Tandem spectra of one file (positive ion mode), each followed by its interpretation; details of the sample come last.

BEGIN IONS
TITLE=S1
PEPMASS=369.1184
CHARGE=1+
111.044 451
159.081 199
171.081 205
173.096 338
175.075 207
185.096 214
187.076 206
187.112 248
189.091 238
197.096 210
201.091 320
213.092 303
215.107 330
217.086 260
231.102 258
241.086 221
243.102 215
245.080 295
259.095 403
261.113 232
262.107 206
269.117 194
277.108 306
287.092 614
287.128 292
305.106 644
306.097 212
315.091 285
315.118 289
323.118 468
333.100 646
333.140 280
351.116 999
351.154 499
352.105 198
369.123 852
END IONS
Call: Fragments with one fitting formula: 111.044 C6H7O2+. RT = 165 s

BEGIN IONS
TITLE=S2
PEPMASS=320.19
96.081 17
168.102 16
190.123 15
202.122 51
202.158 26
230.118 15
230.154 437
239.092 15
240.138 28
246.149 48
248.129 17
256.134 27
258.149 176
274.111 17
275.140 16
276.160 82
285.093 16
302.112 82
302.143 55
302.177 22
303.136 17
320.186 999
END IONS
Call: Probably not a sample metabolite as such: calcium adduct ion, CaC17H30NO2+. Confidence 0.59. RT = 165 s

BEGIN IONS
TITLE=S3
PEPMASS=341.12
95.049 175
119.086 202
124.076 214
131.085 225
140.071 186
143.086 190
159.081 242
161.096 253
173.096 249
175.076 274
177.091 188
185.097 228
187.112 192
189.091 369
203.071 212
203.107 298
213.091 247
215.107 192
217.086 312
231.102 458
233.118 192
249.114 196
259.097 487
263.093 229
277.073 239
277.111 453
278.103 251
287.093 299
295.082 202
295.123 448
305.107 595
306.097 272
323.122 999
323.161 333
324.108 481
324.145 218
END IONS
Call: Probably not a sample metabolite as such: calcium adduct ion, CaC14H25N2O3S+. Confidence 0.51. RT = 166 s

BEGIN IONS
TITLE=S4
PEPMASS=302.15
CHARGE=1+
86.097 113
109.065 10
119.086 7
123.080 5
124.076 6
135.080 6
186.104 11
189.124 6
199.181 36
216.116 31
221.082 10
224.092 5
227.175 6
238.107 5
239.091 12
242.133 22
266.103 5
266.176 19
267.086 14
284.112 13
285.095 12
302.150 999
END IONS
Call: Fragments with one fitting formula: 135.080 C9H11O+, 124.076 C7H10NO+, 119.086 C9H11+, 109.065 C7H9O+, 86.097 C5H12N+. RT = 167 s

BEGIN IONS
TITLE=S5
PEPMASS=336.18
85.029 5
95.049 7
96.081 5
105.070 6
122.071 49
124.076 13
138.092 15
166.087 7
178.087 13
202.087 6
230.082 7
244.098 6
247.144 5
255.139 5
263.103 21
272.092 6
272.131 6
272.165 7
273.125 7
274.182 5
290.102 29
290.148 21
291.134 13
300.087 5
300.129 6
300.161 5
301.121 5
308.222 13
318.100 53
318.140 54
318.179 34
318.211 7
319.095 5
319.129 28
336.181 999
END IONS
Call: Fragments with one fitting formula: 166.087 C9H12NO2+, 138.092 C8H12NO+, 124.076 C7H10NO+, 122.071 C6H8N3+, 105.070 C8H9+, 96.081 C6H10N+, 95.049 C6H7O+, 85.029 C4H5O2+. RT = 167 s

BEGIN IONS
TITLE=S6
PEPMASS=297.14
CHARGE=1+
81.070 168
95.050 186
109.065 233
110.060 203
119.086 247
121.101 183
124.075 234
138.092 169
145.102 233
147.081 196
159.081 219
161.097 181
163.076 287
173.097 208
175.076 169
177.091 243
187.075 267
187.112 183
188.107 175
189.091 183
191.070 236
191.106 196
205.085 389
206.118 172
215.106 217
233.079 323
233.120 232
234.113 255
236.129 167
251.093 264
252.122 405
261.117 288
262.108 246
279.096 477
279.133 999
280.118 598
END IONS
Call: Probably not a sample metabolite as such: calcium adduct ion, CaC9H27N3O3S+. Confidence 0.51. RT = 167 s

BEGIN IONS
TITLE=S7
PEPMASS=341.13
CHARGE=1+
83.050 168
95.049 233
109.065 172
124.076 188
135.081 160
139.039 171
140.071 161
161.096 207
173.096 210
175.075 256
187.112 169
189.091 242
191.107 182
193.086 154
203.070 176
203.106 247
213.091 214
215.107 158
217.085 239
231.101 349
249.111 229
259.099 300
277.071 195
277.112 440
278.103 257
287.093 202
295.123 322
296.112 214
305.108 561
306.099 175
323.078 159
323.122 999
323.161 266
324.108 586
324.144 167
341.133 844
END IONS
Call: Fragments with one fitting formula: 140.071 C7H10NO2+, 139.039 C7H7O3+, 135.081 C9H11O+, 124.076 C7H10NO+, 109.065 C7H9O+, 95.049 C6H7O+, 83.050 C5H7O+. RT = 168 s

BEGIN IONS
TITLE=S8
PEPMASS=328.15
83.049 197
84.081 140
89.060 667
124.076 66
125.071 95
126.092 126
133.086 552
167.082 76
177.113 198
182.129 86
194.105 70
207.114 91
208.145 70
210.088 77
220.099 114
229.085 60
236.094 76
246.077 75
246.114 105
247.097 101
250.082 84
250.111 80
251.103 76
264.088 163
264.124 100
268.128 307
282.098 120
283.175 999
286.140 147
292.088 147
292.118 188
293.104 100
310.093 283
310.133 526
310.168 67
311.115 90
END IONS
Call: Fragments with one fitting formula: 167.082 C8H11N2O2+, 126.092 C7H12NO+, 125.071 C6H9N2O+, 124.076 C7H10NO+, 89.060 C4H9O2+, 84.081 C5H10N+, 83.049 C5H7O+. RT = 169 s

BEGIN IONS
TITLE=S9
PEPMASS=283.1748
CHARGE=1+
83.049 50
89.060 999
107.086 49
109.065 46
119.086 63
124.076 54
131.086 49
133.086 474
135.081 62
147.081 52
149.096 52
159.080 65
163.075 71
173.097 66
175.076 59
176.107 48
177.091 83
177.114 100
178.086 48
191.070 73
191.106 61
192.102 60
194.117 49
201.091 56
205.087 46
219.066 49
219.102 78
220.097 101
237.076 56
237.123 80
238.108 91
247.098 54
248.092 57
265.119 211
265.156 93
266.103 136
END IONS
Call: Fragments with one fitting formula: 149.096 C10H13O+, 119.086 C9H11+, 89.060 C4H9O2+, 83.049 C5H7O+. RT = 169 s

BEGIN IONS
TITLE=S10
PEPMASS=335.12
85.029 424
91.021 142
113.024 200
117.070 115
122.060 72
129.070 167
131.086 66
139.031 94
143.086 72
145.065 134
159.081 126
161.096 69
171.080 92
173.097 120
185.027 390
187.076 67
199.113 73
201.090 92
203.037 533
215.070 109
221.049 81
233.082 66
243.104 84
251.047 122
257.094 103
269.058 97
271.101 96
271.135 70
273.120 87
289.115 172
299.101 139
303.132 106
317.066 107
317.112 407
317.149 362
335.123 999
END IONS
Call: Probably not a sample metabolite as such: calcium adduct ion, CaC13H27O5S+. Confidence 0.53. RT = 170 s

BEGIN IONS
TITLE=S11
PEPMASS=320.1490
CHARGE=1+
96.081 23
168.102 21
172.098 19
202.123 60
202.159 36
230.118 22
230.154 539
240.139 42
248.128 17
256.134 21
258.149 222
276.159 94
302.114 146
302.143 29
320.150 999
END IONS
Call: Not annotated. RT = 170 s

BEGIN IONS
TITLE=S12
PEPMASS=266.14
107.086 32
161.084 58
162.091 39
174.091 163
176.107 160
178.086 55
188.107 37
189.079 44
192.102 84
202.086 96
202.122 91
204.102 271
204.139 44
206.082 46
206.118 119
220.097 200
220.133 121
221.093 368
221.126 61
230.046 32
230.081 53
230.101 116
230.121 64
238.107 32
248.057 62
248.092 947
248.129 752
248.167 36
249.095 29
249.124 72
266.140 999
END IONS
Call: Probably not a sample metabolite as such: calcium adduct ion, CaC11H25NO2Na+. Confidence 0.70. RT = 170 s

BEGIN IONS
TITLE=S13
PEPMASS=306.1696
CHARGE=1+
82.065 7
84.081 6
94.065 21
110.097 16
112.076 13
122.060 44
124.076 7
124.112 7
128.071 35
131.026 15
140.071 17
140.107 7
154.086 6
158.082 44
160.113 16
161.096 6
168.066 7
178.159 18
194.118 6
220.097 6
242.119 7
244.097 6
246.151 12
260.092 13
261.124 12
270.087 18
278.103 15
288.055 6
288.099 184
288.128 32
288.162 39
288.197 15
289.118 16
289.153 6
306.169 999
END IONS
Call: Fragments with one fitting formula: 160.113 C11H14N+, 158.082 C7H12NO3+, 140.071 C7H10NO2+, 128.071 C6H10NO2+, 122.060 C7H8NO+, 112.076 C6H10NO+, 110.097 C7H12N+, 94.065 C6H8N+. RT = 171 s

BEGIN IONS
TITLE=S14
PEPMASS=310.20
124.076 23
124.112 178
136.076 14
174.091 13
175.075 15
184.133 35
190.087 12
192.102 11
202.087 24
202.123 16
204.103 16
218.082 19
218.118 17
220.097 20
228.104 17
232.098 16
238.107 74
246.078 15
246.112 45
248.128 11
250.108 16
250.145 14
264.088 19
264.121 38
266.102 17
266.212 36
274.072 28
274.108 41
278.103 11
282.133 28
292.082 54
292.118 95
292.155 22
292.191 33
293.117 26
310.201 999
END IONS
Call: Fragments with one fitting formula: 124.112 C8H14N+, 124.076 C7H10NO+. RT = 172 s

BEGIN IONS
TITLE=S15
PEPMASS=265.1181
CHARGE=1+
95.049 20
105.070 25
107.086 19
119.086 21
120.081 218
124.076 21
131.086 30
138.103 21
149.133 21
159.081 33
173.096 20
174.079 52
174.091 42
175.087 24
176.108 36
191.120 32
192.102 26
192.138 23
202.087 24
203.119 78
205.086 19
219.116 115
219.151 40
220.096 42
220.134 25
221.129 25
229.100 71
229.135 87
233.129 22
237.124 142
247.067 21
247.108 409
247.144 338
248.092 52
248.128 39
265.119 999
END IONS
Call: Fragments with one fitting formula: 131.086 C10H11+, 124.076 C7H10NO+, 120.081 C8H10N+, 119.086 C9H11+, 105.070 C8H9+. RT = 173 s

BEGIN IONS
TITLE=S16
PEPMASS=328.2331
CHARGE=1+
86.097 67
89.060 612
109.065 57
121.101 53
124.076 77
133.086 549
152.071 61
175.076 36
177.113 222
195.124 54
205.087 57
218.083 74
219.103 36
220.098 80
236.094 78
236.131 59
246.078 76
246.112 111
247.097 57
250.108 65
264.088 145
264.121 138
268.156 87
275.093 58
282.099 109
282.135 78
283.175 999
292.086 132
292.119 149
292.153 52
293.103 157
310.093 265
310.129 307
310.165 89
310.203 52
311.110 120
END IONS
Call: Fragments with one fitting formula: 124.076 C7H10NO+, 121.101 C9H13+, 109.065 C7H9O+, 89.060 C4H9O2+, 86.097 C5H12N+. RT = 173 s

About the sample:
Source given for the study: environmental samples
Mass spectrometer: Q Exactive
Preparation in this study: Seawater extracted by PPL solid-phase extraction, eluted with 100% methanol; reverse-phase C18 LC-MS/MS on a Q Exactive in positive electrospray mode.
Run details: latitude and longitude as deposited: 34.85 N, 121.46 W; material: seawater dissolved organic matter; method: C18 reverse phase, positive ESI, Q Exactive; extract: PPL solid-phase extraction, methanol elution
Dataset: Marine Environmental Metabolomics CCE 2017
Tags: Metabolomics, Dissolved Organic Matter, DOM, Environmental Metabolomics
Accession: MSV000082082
